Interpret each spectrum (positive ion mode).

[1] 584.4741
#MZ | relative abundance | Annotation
133.0863 | 97.8 | C6H13O3+
177.1108 | 100.0 | 
197.2253 | 12.8 | C14H29+
221.1380 | 12.5 | C10H21O5+
241.2492 | 10.6 | 
285.2773 | 15.9 | C18H37O2+
329.3050 | 11.5 | 
371.2284 | 18.4 | C16H35O9+
567.4462 | 21.6 | C30H63O9+ loss of NH3
584.4715 | 10.5 | precursor
What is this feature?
Tentatively CCCCCCCCCCCCCCOCCOCCOCCOCCOCCOCCOCCOCCO or a related isomer (C30H62O9, [M+NH4]+). Class: Organooxygen compounds. (p = 0.52). RT = 571 s.
Chance of each structure for C30H62O9 [M+NH4]+: CCCCCCCCCCCCCCOCCOCCOCCOCCOCCOCCOCCOCCO, p=52% | not listed, p=48%

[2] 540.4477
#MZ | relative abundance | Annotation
133.0855 | 100.0 | 
177.1118 | 68.0 | 
178.1148 | 11.9 | 
195.1211 | 12.5 | C8H19O5+
197.2239 | 22.1 | C14H29+
221.1385 | 16.3 | 
239.1469 | 13.5 | C10H23O6+
285.2791 | 17.0 | C18H37O2+
327.2023 | 43.8 | C14H31O8+
523.4191 | 29.0 | C28H59O8+ loss of NH3
What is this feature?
Ion C28H62NO8+, likely [M+NH4]+ of C28H58O8; structure open. Class: Organooxygen compounds. A better scan would help confirm this. (p = 0.85). RT = 574 s.
Chance of each structure for C28H58O8 [M+NH4]+: CCCCCCCCCCCCCCOCCOCCOCCOCCOCCOCCOCCO, p=36% | not listed, p=64%

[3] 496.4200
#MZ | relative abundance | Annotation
133.0855 | 100.0 | 
134.0887 | 10.1 | 
177.1112 | 46.9 | 
195.1227 | 16.9 | C8H19O5+
197.2261 | 11.5 | C14H29+
239.1481 | 12.7 | C10H23O6+
241.2482 | 10.8 | 
283.1731 | 34.4 | C12H27O7+
285.2767 | 16.3 | 
479.3889 | 26.5 | C26H55O7+ loss of NH3
Best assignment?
Ion C26H58NO7+, likely [M+NH4]+ of C26H54O7; structure open. Class: Organooxygen compounds. A better scan would help confirm this. (p = 0.87). RT = 576 s.
Chance of each structure for C26H54O7 [M+NH4]+: 3,6,9,12,15,18-Hexaoxadotriacontan-1-ol, CCCCCCCCCCCCCCOCCOCCOCCOCCOCCOCCO, p=42% | not listed, p=58%

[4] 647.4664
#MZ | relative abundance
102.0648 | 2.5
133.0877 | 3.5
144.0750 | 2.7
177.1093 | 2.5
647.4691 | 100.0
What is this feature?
Ion formula probably C33H68NaO10+. A better scan would help confirm this. RT = 595 s

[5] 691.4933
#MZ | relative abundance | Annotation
124.0807 | 3.8 | 
133.0857 | 13.7 | C6H13O3+
144.0756 | 12.5 | 
146.0907 | 4.0 | 
166.0887 | 9.0 | 
177.1112 | 7.1 | 
188.1014 | 6.6 | 
221.1344 | 4.5 | C17H17+
333.1850 | 4.0 | 
691.4948 | 100.0 | precursor
What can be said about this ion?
Ion C35H72NaO11+, likely [M+Na]+ of C35H72O11; structure open. Another ion of the same compound would help confirm this. (p = 0.75). RT = 595 s

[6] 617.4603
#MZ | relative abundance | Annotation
123.0915 | 10.0 | 
124.0870 | 100.0 | 
125.0863 | 12.6 | 
247.1668 | 9.9 | 
397.3282 | 23.1 | C22H46NaO4+
423.3447 | 11.3 | C24H48NaO4+ loss of C8H18O5
441.3565 | 21.3 | C24H50NaO5+ loss of C8H16O4
485.3797 | 16.1 | C26H54NaO6+ loss of C6H12O3
495.3624 | 11.3 | 
499.3959 | 11.5 | 
Which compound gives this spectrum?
Ion C32H66NaO9+, likely [M+Na]+ of C32H66O9; structure open. Another ion of the same compound would help confirm this. (p = 0.84). RT = 643 s

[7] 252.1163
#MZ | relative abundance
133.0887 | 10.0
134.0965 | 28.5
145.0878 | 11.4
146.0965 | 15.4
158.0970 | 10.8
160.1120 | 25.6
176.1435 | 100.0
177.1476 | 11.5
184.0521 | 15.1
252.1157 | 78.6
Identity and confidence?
Losses from the precursor: C5H8 to 184.0521. Ranked ion formulas (unconfirmed): C12H18N3OS+, score 0.39. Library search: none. RT = 853 s

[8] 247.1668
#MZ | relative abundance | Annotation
107.0604 | 11.0 | C6H7N2+ loss of C6H12N4
124.0878 | 100.0 | C6H10N3+ loss of C6H9N3
125.0905 | 6.9 | 
148.0873 | 29.3 | C8H10N3+ loss of C4H9N3
149.0889 | 4.0 | 
165.1131 | 13.9 | C8H13N4+ loss of C4H6N2
189.1131 | 5.3 | C10H13N4+ loss of C2H6N2
Best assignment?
Ion formula probably C12H19N6+. (p = 0.74). RT = 854 s

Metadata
Species named by the depositors: Homo sapiens
MS platform: maXis
Health: no asthma
Material: child mattress dust
Study: Mattress Dust
